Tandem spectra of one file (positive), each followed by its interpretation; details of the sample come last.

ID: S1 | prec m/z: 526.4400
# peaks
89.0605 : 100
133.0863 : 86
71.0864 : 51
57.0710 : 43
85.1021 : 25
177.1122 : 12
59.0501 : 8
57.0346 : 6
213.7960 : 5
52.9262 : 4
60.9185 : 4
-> Small ions: 89.0605 C4H9O2+, 85.1021 C6H13+, 71.0864 C5H11+, 59.0501 C3H7O+, 57.0710 C4H9+, 57.0346 C3H5O+. It comes off at 77.5 min.

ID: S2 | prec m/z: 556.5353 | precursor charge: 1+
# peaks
556.5300 : 100 (C34H70NO4+ (precursor))
300.2897 : 99 (C18H38NO2+)
283.2632 : 94 (C18H35O2+)
494.4924 : 8 (C32H64NO2+ (C2H6O2 lost))
59.0502 : 5 (C3H7O+)
318.3007 : 5 (C18H40NO3+)
132.1020 : 3
256.2640 : 3
146.1178 : 3
311.2934 : 2
274.2743 : 2
-> Best ion formula, uncertain: C34H70NO4+. Class: Fatty Acyls. Confidence 0.73. It comes off at 77.5 min.

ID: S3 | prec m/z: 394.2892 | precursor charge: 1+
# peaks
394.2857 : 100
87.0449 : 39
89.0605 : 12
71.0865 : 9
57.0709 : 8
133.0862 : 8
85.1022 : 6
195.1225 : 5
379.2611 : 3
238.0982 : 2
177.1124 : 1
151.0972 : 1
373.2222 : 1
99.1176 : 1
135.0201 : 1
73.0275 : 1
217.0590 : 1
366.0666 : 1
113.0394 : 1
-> Small ions: 89.0605 C4H9O2+, 87.0449 C4H7O2+, 85.1022 C6H13+, 71.0865 C5H11+, 57.0709 C4H9+. It comes off at 77.5 min.

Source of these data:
Organism or sample type: Streptomyces coelicolor
Acquired on: Diones UltiMate 3000
Preparation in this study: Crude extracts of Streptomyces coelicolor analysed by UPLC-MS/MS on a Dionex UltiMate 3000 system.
Study: Streptomyces data August 2019
